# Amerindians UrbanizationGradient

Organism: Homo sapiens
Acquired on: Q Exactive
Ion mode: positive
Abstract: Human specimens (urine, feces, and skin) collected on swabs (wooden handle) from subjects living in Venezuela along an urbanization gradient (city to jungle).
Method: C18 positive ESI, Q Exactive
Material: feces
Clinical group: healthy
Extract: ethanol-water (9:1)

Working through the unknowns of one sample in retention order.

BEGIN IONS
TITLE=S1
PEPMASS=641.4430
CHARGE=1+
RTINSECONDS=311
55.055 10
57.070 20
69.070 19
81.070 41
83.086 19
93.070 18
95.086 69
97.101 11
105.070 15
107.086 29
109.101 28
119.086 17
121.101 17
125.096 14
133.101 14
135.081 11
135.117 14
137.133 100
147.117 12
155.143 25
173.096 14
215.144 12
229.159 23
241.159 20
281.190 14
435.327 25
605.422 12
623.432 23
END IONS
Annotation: Ion formula probably C39H61O7+. This ion alone may not settle the call.
Annotated peaks: 623.432 = C39H59O6+ loss of H2O | 605.422 = C39H57O5+ loss of 2 H2O | 435.327 = C30H43O2+ | 281.190 = C20H25O+ | 241.159 = C17H21O+ | 229.159 = C16H21O+ | 215.144 = C15H19O+ | 173.096 = C12H13O+ | 155.143 = C10H19O+ | 147.117 = C11H15+ | 137.133 = C10H17+ | 135.081 = C9H11O+ | 119.086 = C9H11+ | 109.101 = C8H13+ | 107.086 = C8H11+ | 105.070 = C8H9+ | 97.101 = C7H13+ | 95.086 = C7H11+ | 93.070 = C7H9+ | 83.086 = C6H11+ | 81.070 = C6H9+ | 69.070 = C5H9+ | 57.070 = C4H9+ | 55.055 = C4H7+

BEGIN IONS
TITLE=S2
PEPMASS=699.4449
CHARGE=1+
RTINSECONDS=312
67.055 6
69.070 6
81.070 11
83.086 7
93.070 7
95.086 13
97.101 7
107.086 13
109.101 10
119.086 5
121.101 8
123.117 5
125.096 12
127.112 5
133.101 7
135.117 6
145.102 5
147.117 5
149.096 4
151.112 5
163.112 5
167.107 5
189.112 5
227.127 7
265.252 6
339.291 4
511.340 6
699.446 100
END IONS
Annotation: Formula candidates: C41H63O9+ (100% of fragment height). By mass alone: 147.117 C11H15+, 145.102 C11H13+, 123.117 C9H15+, 119.086 C9H11+, 109.101 C8H13+, 107.086 C8H11+, 97.101 C7H13+, 95.086 C7H11+, 93.070 C7H9+, 83.086 C6H11+, 81.070 C6H9+, 69.070 C5H9+, 67.055 C5H7+.

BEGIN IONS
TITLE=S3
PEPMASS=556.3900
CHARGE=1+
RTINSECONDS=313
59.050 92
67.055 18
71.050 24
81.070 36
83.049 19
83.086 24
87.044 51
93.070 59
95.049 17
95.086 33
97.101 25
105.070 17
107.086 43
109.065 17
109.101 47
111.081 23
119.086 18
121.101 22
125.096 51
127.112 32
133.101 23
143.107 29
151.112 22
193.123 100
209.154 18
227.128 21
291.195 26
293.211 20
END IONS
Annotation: By mass alone: 119.086 C9H11+, 109.101 C8H13+, 107.086 C8H11+, 105.070 C8H9+, 97.101 C7H13+, 95.086 C7H11+, 93.070 C7H9+, 87.044 C4H7O2+, 83.086 C6H11+, 81.070 C6H9+, 67.055 C5H7+, 59.050 C3H7O+.

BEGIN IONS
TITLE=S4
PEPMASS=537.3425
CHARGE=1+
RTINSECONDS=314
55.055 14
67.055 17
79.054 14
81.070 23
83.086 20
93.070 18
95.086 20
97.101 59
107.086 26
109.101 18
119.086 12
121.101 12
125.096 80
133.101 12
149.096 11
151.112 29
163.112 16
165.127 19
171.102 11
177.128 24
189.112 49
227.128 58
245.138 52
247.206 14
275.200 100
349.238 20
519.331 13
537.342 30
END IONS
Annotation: Formula candidates: C30H49O8+ (100% of fragment height). If right, neutral C30H48O8, [M+H]+. Assuming C30H49O8+: fragments: 519.331 C30H47O7+, 349.238 C21H33O4+, 275.200 C18H27O2+, 247.206 C17H27O+, 245.138 C12H21O5+, 227.128 C12H19O4+, 189.112 C9H17O4+, 177.128 C12H17O+, 171.102 C9H15O3+, 165.127 C11H17O+, 163.112 C11H15O+, 151.112 C10H15O+, 149.096 C10H13O+, 119.086 C9H11+, 109.101 C8H13+, 107.086 C8H11+, 97.101 C7H13+, 95.086 C7H11+, 93.070 C7H9+, 83.086 C6H11+, 81.070 C6H9+, 79.054 C6H7+, 67.055 C5H7+, 55.055 C4H7+. Mass differences fit H2O to 519.331.

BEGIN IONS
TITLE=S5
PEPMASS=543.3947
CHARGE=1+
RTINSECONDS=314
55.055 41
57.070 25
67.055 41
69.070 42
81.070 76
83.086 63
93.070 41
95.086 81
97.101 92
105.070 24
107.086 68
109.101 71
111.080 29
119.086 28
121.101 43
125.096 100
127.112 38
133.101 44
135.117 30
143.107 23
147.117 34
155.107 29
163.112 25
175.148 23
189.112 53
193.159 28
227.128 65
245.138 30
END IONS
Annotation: By mass alone: 147.117 C11H15+, 119.086 C9H11+, 109.101 C8H13+, 107.086 C8H11+, 105.070 C8H9+, 97.101 C7H13+, 95.086 C7H11+, 93.070 C7H9+, 83.086 C6H11+, 81.070 C6H9+, 69.070 C5H9+, 67.055 C5H7+, 57.070 C4H9+, 55.055 C4H7+.

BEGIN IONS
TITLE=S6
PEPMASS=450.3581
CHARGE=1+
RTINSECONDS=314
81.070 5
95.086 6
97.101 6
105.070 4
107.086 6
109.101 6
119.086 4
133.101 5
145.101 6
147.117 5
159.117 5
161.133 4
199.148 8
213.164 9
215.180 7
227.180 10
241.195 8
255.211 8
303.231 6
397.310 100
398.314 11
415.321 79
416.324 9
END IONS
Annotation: Likely formula C27H44O4 ([M+NH4]+, ion C27H48NO4+).
Annotated peaks: 415.321 = C27H43O3+ loss of H2O + NH3 | 397.310 = C27H41O2+ loss of 2 H2O + NH3 | 303.231 = C20H31O2+ | 241.195 = C18H25+ | 227.180 = C17H23+ | 215.180 = C16H23+ | 213.164 = C16H21+ | 199.148 = C15H19+ | 161.133 = C12H17+ | 159.117 = C12H15+ | 147.117 = C11H15+ | 145.101 = C11H13+ | 119.086 = C9H11+ | 109.101 = C8H13+ | 107.086 = C8H11+ | 105.070 = C8H9+ | 97.101 = C7H13+ | 95.086 = C7H11+ | 81.070 = C6H9+
Possible structures for C27H44O4 [M+NH4]+ (probability): 3beta,7alpha-Dihydroxy-5-cholestenoate, CC(CCCC(C)C1CCC2C3C(O)C=C4CC(O)CCC4(C)C3CCC12C)C(=O)O 0.17 | CC(CCCC(C)C1CCC2C3=CCC4CC(O)CCC4(C)C3CC(O)C21C)C(=O)O (in silico) 0.03 | other 0.80

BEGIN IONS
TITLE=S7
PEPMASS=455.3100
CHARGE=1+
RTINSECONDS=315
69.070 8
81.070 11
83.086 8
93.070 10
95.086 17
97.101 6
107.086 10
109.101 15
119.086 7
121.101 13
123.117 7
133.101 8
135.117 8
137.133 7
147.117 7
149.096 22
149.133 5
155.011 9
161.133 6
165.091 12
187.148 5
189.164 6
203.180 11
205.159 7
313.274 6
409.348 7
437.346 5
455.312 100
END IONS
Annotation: Ion formula probably C27H44NaO4+. This ion alone may not settle the call.
Annotated peaks: 455.312 = precursor | 313.274 = C19H37O3+ | 205.159 = C14H21O+ | 203.180 = C15H23+ | 189.164 = C14H21+ | 187.148 = C14H19+ | 165.091 = C10H13O2+ | 161.133 = C12H17+ | 149.133 = C11H17+ | 149.096 = C10H13O+ | 147.117 = C11H15+ | 137.133 = C10H17+ | 123.117 = C9H15+ | 119.086 = C9H11+ | 109.101 = C8H13+ | 107.086 = C8H11+ | 97.101 = C7H13+ | 95.086 = C7H11+ | 93.070 = C7H9+ | 83.086 = C6H11+ | 81.070 = C6H9+ | 69.070 = C5H9+

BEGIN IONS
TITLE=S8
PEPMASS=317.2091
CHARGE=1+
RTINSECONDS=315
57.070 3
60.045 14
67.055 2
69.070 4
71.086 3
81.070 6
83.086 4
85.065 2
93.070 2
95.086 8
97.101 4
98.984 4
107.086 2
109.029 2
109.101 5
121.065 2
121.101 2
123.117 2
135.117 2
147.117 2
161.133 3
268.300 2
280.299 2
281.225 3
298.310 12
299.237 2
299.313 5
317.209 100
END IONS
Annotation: Ion formula probably C18H30NaO3+.
Annotated peaks: 317.209 = precursor | 161.133 = C12H17+ | 147.117 = C11H15+ | 123.117 = C9H15+ | 121.065 = C8H9O+ | 109.101 = C8H13+ | 109.029 = C6H5O2+ | 107.086 = C8H11+ | 97.101 = C7H13+ | 95.086 = C7H11+ | 93.070 = C7H9+ | 85.065 = C5H9O+ | 83.086 = C6H11+ | 81.070 = C6H9+ | 71.086 = C5H11+ | 69.070 = C5H9+ | 67.055 = C5H7+ | 57.070 = C4H9+

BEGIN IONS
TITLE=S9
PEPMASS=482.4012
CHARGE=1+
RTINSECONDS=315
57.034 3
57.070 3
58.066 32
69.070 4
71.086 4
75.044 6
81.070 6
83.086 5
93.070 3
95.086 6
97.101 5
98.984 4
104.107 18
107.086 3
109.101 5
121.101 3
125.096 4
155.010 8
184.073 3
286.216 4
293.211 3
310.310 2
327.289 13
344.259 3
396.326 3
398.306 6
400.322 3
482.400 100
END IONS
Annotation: By mass alone: 109.101 C8H13+, 107.086 C8H11+, 104.107 C5H14NO+, 97.101 C7H13+, 95.086 C7H11+, 93.070 C7H9+, 83.086 C6H11+, 81.070 C6H9+, 75.044 C3H7O2+, 71.086 C5H11+, 69.070 C5H9+, 58.066 C3H8N+, 57.070 C4H9+, 57.034 C3H5O+.

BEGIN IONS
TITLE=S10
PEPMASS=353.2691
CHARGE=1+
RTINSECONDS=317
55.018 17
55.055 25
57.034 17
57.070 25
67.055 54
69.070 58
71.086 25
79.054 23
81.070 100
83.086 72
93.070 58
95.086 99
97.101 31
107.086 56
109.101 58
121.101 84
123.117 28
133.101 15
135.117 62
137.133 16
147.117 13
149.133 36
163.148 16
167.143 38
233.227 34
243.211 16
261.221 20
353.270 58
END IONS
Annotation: A weak lead: MG 18:3, C21H36O4, [M+H]+.
Annotated peaks: 353.270 = precursor | 261.221 = C18H29O+ loss of C3H8O3 | 243.211 = C18H27+ | 233.227 = C17H29+ | 167.143 = C11H19O+ | 163.148 = C12H19+ | 149.133 = C11H17+ | 147.117 = C11H15+ | 137.133 = C10H17+ | 123.117 = C9H15+ | 109.101 = C8H13+ | 107.086 = C8H11+ | 97.101 = C7H13+ | 95.086 = C7H11+ | 93.070 = C7H9+ | 83.086 = C6H11+ | 81.070 = C6H9+ | 79.054 = C6H7+ | 71.086 = C5H11+ | 69.070 = C5H9+ | 67.055 = C5H7+ | 57.070 = C4H9+ | 57.034 = C3H5O+ | 55.055 = C4H7+ | 55.018 = C3H3O+

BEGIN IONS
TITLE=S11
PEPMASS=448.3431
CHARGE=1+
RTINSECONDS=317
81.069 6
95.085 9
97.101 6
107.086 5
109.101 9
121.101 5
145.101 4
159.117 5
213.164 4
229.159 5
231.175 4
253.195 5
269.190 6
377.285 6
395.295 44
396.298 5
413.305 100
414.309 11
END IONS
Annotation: [M+NH4]+ of C27H42O4; a weak lead is CC(CCCC(C)C1CCC2C3C(O)CC4=CC(=O)CCC4(C)C3CCC12C)C(=O)O or something close to it.
Annotated peaks: 413.305 = C27H41O3+ loss of H2O + NH3 | 395.295 = C27H39O2+ loss of 2 H2O + NH3 | 377.285 = C27H37O+ loss of H9NO3 | 231.175 = C16H23O+ | 229.159 = C16H21O+ | 213.164 = C16H21+ | 159.117 = C12H15+ | 145.101 = C11H13+ | 109.101 = C8H13+ | 107.086 = C8H11+ | 97.101 = C7H13+ | 95.085 = C7H11+ | 81.069 = C6H9+
Possible structures for C27H42O4 [M+NH4]+ (probability): CC(CCCC(C)C1CCC2C3C(O)CC4=CC(=O)CCC4(C)C3CCC12C)C(=O)O 0.27 | other 0.73

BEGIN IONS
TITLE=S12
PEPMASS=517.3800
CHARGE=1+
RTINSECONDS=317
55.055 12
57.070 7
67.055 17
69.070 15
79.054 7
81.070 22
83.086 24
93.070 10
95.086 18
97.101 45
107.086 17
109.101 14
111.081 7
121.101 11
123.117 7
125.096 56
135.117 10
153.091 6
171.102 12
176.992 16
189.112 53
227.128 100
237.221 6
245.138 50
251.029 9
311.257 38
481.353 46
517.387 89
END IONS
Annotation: By mass alone: 123.117 C9H15+, 109.101 C8H13+, 107.086 C8H11+, 97.101 C7H13+, 95.086 C7H11+, 93.070 C7H9+, 83.086 C6H11+, 81.070 C6H9+, 79.054 C6H7+, 69.070 C5H9+, 67.055 C5H7+, 57.070 C4H9+, 55.055 C4H7+.

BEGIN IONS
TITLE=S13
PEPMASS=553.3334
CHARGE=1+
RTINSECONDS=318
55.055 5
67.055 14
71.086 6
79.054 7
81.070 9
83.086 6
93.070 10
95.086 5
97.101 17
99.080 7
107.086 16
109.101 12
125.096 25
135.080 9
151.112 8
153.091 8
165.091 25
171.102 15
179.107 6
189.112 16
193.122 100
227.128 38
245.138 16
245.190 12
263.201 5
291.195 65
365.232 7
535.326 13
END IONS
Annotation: Ion formula probably C28H50NaO9+.
Annotated peaks: 535.326 = C28H48NaO8+ loss of H2O | 263.201 = C17H27O2+ | 245.190 = C17H25O+ | 245.138 = C12H21O5+ | 227.128 = C12H19O4+ | 193.122 = C12H17O2+ | 189.112 = C9H17O4+ | 179.107 = C11H15O2+ | 171.102 = C9H15O3+ | 165.091 = C10H13O2+ | 153.091 = C9H13O2+ | 151.112 = C10H15O+ | 135.080 = C9H11O+ | 109.101 = C8H13+ | 107.086 = C8H11+ | 99.080 = C6H11O+ | 97.101 = C7H13+ | 95.086 = C7H11+ | 93.070 = C7H9+ | 83.086 = C6H11+ | 81.070 = C6H9+ | 79.054 = C6H7+ | 71.086 = C5H11+ | 67.055 = C5H7+ | 55.055 = C4H7+

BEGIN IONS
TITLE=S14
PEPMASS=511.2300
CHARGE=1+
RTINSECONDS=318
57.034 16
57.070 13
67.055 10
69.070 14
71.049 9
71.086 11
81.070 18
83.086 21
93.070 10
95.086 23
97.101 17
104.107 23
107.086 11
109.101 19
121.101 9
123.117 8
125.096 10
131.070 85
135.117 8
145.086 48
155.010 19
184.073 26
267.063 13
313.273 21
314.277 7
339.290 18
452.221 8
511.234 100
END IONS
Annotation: By mass alone: 123.117 C9H15+, 109.101 C8H13+, 107.086 C8H11+, 104.107 C5H14NO+, 97.101 C7H13+, 95.086 C7H11+, 93.070 C7H9+, 83.086 C6H11+, 81.070 C6H9+, 71.086 C5H11+, 69.070 C5H9+, 67.055 C5H7+, 57.070 C4H9+, 57.034 C3H5O+.

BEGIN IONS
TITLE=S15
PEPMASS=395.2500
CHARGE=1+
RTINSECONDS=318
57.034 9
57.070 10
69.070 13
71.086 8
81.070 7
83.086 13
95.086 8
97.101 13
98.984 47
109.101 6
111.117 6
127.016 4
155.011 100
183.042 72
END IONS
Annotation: By mass alone: 111.117 C8H15+, 109.101 C8H13+, 97.101 C7H13+, 95.086 C7H11+, 83.086 C6H11+, 81.070 C6H9+, 71.086 C5H11+, 69.070 C5H9+, 57.070 C4H9+, 57.034 C3H5O+.

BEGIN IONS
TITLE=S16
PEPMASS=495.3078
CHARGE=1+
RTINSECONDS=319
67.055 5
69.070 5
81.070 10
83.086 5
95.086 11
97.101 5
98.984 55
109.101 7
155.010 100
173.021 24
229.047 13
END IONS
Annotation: Likely formula C24H47O8P ([M+H]+, ion C24H48O8P+). Likely class: Glycerophospholipids.
Annotated peaks: 229.047 = C6H14O7P+ | 173.021 = C3H10O6P+ | 155.010 = C3H8O5P+ | 109.101 = C8H13+ | 98.984 = H4O4P+ | 97.101 = C7H13+ | 95.086 = C7H11+ | 83.086 = C6H11+ | 81.070 = C6H9+ | 69.070 = C5H9+ | 67.055 = C5H7+

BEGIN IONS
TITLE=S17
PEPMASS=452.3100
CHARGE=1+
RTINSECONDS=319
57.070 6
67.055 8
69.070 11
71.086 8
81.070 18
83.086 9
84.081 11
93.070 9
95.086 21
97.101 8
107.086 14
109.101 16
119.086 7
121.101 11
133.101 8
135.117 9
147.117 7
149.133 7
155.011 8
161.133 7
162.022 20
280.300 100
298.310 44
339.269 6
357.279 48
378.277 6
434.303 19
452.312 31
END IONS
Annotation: Likely formula C22H46NO6P ([M+H]+, ion C22H47NO6P+). A better scan would help confirm this.
Annotated peaks: 452.312 = precursor | 434.303 = C22H45NO5P+ loss of H2O | 378.277 = C19H41NO4P+ loss of C3H6O2 | 298.310 = C19H40NO+ | 280.300 = C19H38N+ | 161.133 = C12H17+ | 155.011 = C3H8O5P+ | 149.133 = C11H17+ | 147.117 = C11H15+ | 119.086 = C9H11+ | 109.101 = C8H13+ | 107.086 = C8H11+ | 97.101 = C7H13+ | 95.086 = C7H11+ | 93.070 = C7H9+ | 84.081 = C5H10N+ | 83.086 = C6H11+ | 81.070 = C6H9+ | 71.086 = C5H11+ | 69.070 = C5H9+ | 67.055 = C5H7+ | 57.070 = C4H9+

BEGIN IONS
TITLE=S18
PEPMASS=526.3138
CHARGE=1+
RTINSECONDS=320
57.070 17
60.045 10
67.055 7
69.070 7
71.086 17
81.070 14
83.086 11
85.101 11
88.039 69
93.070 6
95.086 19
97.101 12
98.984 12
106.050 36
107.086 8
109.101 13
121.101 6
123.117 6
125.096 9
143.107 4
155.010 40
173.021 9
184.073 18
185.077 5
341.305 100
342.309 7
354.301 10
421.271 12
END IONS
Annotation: A weak lead: LPS 18:0, C24H48NO9P, [M+H]+.
Annotated peaks: 421.271 = C21H42O6P+ | 354.301 = C21H40NO3+ | 341.305 = C21H41O3+ | 184.073 = C5H15NO4P+ | 173.021 = C3H10O6P+ | 155.010 = C3H8O5P+ | 143.107 = C8H15O2+ | 123.117 = C9H15+ | 109.101 = C8H13+ | 107.086 = C8H11+ | 106.050 = C3H8NO3+ | 98.984 = H4O4P+ | 97.101 = C7H13+ | 95.086 = C7H11+ | 93.070 = C7H9+ | 88.039 = C3H6NO2+ | 85.101 = C6H13+ | 83.086 = C6H11+ | 81.070 = C6H9+ | 71.086 = C5H11+ | 69.070 = C5H9+ | 67.055 = C5H7+ | 60.045 = C2H6NO+ | 57.070 = C4H9+

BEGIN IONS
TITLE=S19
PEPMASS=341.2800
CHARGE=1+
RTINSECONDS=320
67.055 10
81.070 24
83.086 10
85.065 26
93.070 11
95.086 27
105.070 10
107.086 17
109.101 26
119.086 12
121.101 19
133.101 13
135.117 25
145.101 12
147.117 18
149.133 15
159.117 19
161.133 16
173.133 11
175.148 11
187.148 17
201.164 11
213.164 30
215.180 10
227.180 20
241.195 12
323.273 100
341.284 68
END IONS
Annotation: By mass alone: 161.133 C12H17+, 149.133 C11H17+, 147.117 C11H15+, 119.086 C9H11+, 109.101 C8H13+, 107.086 C8H11+, 105.070 C8H9+, 95.086 C7H11+, 93.070 C7H9+, 83.086 C6H11+, 81.070 C6H9+, 67.055 C5H7+.
